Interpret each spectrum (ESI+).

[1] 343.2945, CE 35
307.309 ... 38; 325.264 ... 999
Tentative composition C19H39N2O3+. A better scan would help confirm this. The spectrum may be mixed. Observed at 65.1 min.

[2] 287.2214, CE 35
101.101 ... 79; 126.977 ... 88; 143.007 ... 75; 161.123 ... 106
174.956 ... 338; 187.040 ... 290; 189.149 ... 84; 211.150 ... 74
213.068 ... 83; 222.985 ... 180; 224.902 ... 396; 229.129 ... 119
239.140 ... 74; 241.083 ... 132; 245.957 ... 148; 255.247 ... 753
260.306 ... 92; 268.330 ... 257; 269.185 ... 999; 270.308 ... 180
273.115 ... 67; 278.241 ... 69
Tentative composition C16H31O4+. Some main peaks are unassigned, so the spectrum may be mixed. Observed at 65.4 min.

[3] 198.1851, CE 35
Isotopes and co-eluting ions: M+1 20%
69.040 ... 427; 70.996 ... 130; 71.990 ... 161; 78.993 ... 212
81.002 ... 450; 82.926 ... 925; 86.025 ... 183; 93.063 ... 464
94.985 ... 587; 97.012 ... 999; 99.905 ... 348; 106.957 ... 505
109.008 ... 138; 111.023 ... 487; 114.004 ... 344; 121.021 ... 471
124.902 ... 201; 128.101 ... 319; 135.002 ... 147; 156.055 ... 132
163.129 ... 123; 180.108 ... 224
Tentative composition C12H24NO+. Some main peaks are unassigned, so the spectrum may be mixed. Observed at 65.6 min.

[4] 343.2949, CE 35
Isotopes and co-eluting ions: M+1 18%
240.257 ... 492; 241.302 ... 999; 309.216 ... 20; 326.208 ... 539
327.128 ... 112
Tentative composition C19H39N2O3+. Some main peaks are unassigned, so the spectrum may be mixed. Observed at 65.3 min.

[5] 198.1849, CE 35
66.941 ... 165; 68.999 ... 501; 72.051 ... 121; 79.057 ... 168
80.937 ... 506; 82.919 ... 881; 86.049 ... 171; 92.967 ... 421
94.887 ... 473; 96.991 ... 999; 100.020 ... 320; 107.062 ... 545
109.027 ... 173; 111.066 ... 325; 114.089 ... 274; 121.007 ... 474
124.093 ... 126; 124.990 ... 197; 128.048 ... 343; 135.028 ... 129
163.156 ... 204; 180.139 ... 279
Tentative composition C12H24NO+. Some main peaks are unassigned, so the spectrum may be mixed. The spectrum may be mixed. Observed at 66.0 min.

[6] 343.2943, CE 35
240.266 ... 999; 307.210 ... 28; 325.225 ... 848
Tentative composition C19H39N2O3+. A better scan would help confirm this. The spectrum may be mixed. Observed at 65.1 min.

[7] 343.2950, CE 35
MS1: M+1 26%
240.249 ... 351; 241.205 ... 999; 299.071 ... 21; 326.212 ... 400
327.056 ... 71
Tentative composition C19H39N2O3+. A better scan would help confirm this. Observed at 65.2 min.

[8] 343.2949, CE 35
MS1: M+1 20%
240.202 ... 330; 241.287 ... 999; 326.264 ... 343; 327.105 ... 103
Tentative composition C19H39N2O3+. A better scan would help confirm this. Observed at 65.2 min.

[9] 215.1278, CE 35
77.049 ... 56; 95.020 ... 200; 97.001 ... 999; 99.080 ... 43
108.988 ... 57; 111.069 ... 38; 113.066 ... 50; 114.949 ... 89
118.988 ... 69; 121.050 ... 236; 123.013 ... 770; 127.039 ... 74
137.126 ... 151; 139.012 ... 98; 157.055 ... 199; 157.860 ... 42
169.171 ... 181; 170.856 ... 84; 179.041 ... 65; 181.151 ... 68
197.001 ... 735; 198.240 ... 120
No confident match or formula. The spectrum may be mixed. Observed at 65.8 min.

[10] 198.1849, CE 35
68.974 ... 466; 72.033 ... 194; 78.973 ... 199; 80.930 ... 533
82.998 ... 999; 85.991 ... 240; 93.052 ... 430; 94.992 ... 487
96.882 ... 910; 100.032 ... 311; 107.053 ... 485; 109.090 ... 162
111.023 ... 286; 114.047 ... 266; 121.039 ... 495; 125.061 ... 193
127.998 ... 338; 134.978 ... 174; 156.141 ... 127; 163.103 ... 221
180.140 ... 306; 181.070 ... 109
Tentative composition C12H24NO+. Some main peaks are unassigned, so the spectrum may be mixed. Observed at 65.1 min.

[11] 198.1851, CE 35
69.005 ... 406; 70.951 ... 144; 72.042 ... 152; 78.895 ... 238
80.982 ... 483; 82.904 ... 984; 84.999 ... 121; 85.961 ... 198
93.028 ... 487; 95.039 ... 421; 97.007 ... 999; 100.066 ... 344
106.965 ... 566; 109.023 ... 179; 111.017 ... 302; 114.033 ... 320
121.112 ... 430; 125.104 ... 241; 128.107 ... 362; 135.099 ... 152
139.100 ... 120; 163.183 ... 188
Tentative composition C12H24NO+. Some main peaks are unassigned, so the spectrum may be mixed. Observed at 65.5 min.

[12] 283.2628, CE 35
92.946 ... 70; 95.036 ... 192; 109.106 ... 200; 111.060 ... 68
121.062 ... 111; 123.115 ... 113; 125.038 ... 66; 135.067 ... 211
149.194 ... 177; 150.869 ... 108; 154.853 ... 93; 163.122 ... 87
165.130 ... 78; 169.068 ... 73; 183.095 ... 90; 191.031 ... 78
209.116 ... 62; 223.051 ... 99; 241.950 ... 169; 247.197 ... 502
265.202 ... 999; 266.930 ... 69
Tentative composition C18H35O2+. Some main peaks are unassigned, so the spectrum may be mixed. Observed at 65.2 min.

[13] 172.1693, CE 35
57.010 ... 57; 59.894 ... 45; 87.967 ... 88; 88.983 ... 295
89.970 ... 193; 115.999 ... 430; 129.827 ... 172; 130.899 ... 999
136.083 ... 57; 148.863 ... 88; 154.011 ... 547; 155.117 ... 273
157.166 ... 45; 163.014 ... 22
Tentative composition C10H22NO+. Some main peaks are unassigned, so the spectrum may be mixed. Observed at 65.6 min.

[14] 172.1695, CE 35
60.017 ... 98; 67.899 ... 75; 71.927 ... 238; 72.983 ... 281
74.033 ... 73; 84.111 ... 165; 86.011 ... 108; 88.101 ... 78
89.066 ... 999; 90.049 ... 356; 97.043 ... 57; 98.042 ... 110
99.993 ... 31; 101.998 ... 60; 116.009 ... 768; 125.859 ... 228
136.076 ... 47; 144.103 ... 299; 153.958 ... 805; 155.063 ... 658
Tentative composition C10H22NO+. Some main peaks are unassigned, so the spectrum may be mixed. Observed at 65.7 min.

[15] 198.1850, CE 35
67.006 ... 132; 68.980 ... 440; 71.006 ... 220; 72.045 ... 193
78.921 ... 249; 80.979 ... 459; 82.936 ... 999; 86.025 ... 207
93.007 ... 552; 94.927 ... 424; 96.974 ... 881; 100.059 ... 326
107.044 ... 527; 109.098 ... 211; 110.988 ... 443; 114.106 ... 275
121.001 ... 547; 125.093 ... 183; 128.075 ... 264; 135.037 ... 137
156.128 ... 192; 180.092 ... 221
Tentative composition C12H24NO+. A better scan would help confirm this. Some main peaks are unassigned, so the spectrum may be mixed. Observed at 66.0 min.

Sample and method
Instrument: LTQ-FT (Thermo Fisher Scientific)
Sample: blank injection
Title: LC-MS analysis of parsley
